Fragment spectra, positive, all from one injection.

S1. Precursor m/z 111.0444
strong (>30%): 55.0550 [C4H7+ (loss of C2O2)] 69.0705 83.0496 [C5H7O+ (loss of CO)] 93.0703 111.0443 [C6H7O2+ precursor]
medium (5-30%): 53.0394 [C4H5+ (loss of C2H2O2)] 55.0186 [C3H3O+ (loss of C3H4O)] 65.0392 [C5H5+ (loss of CH2O2)] 67.0547 [C5H7+ (loss of CO2)] 69.0340 [C4H5O+ (loss of C2H2O)] 83.0608 83.0863 91.0546 93.0339 [C6H5O+ (loss of H2O)] 94.0291 95.0493
weak (<5%): 68.0502 81.0702 93.9912
Result: Likely formula C6H6O2 ([M+H]+, ion C6H7O2+). (p = 0.85). RT = 0.2 min.
Chance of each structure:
- Hydroquinone, Oc1ccc(O)cc1 as [M+H]+, p=0.29
- 6-hydroxyhex-4-ynoic acid, O=C(O)CCC#CCO as [M+H-H2O]+, p=0.04
- not listed, p=0.67

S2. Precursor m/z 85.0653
strong (>30%): 57.0342 [C3H5O+ (loss of C2H4)] 57.0706 [C4H9+ (loss of CO)] 67.0549 [C5H7+ (loss of H2O)] 85.0652 [C5H9O+ precursor]
medium (5-30%): 65.0392
weak (<5%): 68.0249
Result: Likely formula C5H8O ([M+H]+, ion C5H9O+). (p = 0.79). RT = 0.1 min.
Chance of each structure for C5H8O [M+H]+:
- 2-Pentenal, CCC=CC=O, p=0.32
- 2-methylbicyclo[1.1.0]butan-1-ol, CC1C2CC12O, p=0.08
- Ethyl vinyl ketone, C=CC(=O)CC, p=0.07
- pent-3-en-2-one, CC=CC(C)=O, p=0.06
- 3-Methyl-2-butenal, CC(C)=CC=O, p=0.06
- not listed, p=0.41

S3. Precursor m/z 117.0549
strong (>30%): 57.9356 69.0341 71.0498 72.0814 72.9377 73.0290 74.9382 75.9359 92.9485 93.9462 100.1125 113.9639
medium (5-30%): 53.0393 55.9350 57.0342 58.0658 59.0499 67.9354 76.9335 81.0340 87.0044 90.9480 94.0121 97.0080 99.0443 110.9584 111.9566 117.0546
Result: Tentative composition C5H9O3+. A better scan would help confirm this. Some main peaks are unassigned, so the spectrum may be mixed. RT = 0.2 min

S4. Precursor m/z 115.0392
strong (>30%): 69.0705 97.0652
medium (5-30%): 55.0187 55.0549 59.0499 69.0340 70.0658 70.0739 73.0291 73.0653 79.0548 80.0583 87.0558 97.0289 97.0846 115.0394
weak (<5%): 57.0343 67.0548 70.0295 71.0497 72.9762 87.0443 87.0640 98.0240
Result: Neutral losses: C2H2O to 73.0291, CH2O2 to 69.0340. Fragments with one fitting formula: 97.0289 C5H5O2+, 73.0291 C3H5O2+, 69.0340 C4H5O+, 59.0499 C3H7O+, 55.0549 C4H7+, 55.0187 C3H3O+. No confident formula. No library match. RT = 0.2 min

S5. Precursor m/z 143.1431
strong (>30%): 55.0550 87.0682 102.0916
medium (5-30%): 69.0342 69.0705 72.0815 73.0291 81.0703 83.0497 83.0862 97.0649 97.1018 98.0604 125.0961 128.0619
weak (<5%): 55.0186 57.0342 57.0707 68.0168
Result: Likely formula C9H18O ([M+H]+, ion C9H19O+). Some main peaks are unassigned, so the spectrum may be mixed. RT = 0.2 min

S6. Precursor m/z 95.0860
strong (>30%): 53.9399 67.0549 [C5H7+ (loss of C2H4)] 95.0860 [C7H11+ precursor]
medium (5-30%): 53.0394 [C4H5+ (loss of C3H6)] 54.9383 55.0550 [C4H7+ (loss of C3H4)] 55.9351 65.0394 [C5H5+ (loss of C2H6)] 70.9425 72.0283 93.0704
weak (<5%): 54.9477 67.9359 68.0501 80.0628 81.0340 84.0101 88.9529 91.0546
Result: The ion is C7H11+. A better scan would help confirm this. (p = 0.98). RT = 0.2 min.
Chance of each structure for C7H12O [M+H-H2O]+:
- 2E,4Z-Heptadien-1-ol, CCC=CC=CCO, p=0.12
- not listed, p=0.88

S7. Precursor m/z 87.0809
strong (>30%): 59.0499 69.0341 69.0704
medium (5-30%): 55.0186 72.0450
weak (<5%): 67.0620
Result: Likely formula C5H10O ([M+H]+, ion C5H11O+). RT = 0.2 min

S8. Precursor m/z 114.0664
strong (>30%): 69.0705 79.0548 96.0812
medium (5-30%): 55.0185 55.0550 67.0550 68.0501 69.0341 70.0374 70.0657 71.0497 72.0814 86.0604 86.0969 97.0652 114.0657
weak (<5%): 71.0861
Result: The ion is C4H8N3O+. RT = 0.2 min

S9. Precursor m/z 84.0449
strong (>30%): 84.0449 [C4H6NO+ precursor]
medium (5-30%): 56.0502 [C3H6N+ (loss of CO)] 56.0582 57.0706
weak (<5%): 55.0185 55.0549 67.0549
Result: Likely formula C4H5NO ([M+H]+, ion C4H6NO+). (p = 0.87). RT = 0.1 min

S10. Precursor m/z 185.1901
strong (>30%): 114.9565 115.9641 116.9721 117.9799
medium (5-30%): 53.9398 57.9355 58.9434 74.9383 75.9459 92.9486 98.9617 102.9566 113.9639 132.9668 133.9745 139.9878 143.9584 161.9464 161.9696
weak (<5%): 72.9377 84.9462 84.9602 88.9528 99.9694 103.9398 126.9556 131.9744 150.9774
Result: Reads as inorganic or metal-containing ion. (p = 0.80). RT = 0.2 min

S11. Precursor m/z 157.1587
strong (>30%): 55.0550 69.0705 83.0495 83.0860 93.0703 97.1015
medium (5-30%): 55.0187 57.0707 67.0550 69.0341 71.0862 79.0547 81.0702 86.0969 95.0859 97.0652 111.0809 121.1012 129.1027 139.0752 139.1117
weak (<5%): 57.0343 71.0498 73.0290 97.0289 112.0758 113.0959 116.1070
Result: Fragments with one fitting formula: 97.1015 C7H13+, 86.0969 C5H12N+, 83.0860 C6H11+, 71.0862 C5H11+, 69.0705 C5H9+, 57.0707 C4H9+, 55.0550 C4H7+. No confident formula. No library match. RT = 0.2 min

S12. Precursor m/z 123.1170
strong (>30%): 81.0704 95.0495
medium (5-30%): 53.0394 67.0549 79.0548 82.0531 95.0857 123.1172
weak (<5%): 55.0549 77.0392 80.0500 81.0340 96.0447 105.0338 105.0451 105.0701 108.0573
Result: The ion is C9H15+. RT = 0.1 min

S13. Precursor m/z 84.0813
strong (>30%): 56.0502 [C3H6N+ (loss of C2H4)] 84.0813 [C5H10N+ precursor]
medium (5-30%): 55.0550 [C4H7+ (loss of CH3N)] 56.0583 57.0706 [C4H9+ (loss of HCN)]
weak (<5%): 67.0549
Result: Likely formula C5H9N ([M+H]+, ion C5H10N+). (p = 0.85). RT = 0.2 min.
Chance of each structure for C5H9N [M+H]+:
- Pentanenitrile, CCCCC#N, p=0.34
- 2-Methylbutyronitrile, CCC(C)C#N, p=0.21
- Isovaleronitrile, CC(C)CC#N, p=0.06
- 3-methyl-1-azabicyclo[2.1.0]pentane, CC1CN2CC12, p=0.06
- 3-ethyl-2-methyl-2H-azirine, CCC1=NC1C, p=0.04
- not listed, p=0.29

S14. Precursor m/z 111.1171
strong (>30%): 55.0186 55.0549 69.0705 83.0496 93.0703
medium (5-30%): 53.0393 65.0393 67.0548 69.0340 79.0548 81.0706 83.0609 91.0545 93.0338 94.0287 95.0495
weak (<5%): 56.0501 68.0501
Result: The ion is C8H15+. RT = 0.1 min

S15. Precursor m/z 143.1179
strong (>30%): 55.0550 [C4H7+ (loss of C3H8N2O)] 87.0684 102.0917 [C5H12NO+ (loss of C2H3N)]
medium (5-30%): 69.0341 [C4H5O+ (loss of C3H10N2)] 69.0706 [C5H9+ (loss of C2H6N2O)] 71.0098 72.0814 [C4H10N+ (loss of C3H5NO)] 73.0293 81.0702 [C6H9+ (loss of CH6N2O)] 83.0497 [C5H7O+ (loss of C2H8N2)] 83.0859 [C6H11+ (loss of CH4N2O)] 97.0653 [C6H9O+ (loss of CH6N2)] 97.1017 115.0868 [C5H11N2O+ (loss of C2H4)] 125.0967
weak (<5%): 55.0187 [C3H3O+ (loss of C4H12N2)] 59.0499 [C3H7O+ (loss of C4H8N2)] 128.0624
Result: Tentative composition C7H15N2O+. (p = 0.90). RT = 0.2 min

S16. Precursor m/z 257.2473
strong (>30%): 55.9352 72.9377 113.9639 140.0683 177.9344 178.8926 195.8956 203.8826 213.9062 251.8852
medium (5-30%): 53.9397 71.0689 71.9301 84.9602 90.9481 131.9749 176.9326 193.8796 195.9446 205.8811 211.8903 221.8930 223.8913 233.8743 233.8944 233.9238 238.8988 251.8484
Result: Reads as inorganic or metal-containing ion. (p = 0.80). RT = 0.2 min

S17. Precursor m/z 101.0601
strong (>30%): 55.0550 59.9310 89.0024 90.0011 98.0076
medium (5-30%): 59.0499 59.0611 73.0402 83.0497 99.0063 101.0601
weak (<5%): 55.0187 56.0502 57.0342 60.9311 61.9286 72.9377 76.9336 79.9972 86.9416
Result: The ion is C5H9O2+. A better scan would help confirm this. Some main peaks are unassigned, so the spectrum may be mixed. RT = 0.2 min

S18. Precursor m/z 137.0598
strong (>30%): 67.0549 [C5H7+ (loss of C3H2O2)] 79.0546 [C6H7+ (loss of C2H2O2)] 81.0704 [C6H9+ (loss of C2O2)] 91.0546 [C7H7+ (loss of CH2O2)] 95.0494 [C6H7O+ (loss of C2H2O)] 95.0860 109.0648 [C7H9O+ (loss of CO)] 137.0596 [C8H9O2+ precursor]
medium (5-30%): 53.0393 [C4H5+ (loss of C4H4O2)] 65.0391 [C5H5+ (loss of C3H4O2)] 92.1288 93.0699 [C7H9+ (loss of CO2)] 109.0763 122.0726
Result: Likely formula C8H8O2 ([M+H]+, ion C8H9O2+). (p = 0.78). RT = 0.2 min.
Chance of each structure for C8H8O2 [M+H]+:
- Phenylacetic acid, O=C(O)Cc1ccccc1, p=0.10
- 4-Hydroxyphenylacetaldehyde, O=CCc1ccc(O)cc1, p=0.04
- not listed, p=0.86

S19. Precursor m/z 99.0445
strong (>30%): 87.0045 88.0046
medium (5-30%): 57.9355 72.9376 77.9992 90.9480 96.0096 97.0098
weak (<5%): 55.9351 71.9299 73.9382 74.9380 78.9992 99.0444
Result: The ion is C5H7O2+. A better scan would help confirm this. Some main peaks are unassigned, so the spectrum may be mixed. RT = 0.2 min

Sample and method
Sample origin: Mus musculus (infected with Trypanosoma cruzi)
MS platform: Q Exactive
Preparation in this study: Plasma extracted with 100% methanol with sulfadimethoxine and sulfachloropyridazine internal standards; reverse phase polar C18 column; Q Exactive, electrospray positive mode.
Sample metadata: method: polar C18, positive mode, Q Exactive; treatment: vehicle; material: blood plasma; health: acute Chagas disease; extract: methanol (100%); latitude and longitude as deposited: 35.19 N, 97.44 W
Data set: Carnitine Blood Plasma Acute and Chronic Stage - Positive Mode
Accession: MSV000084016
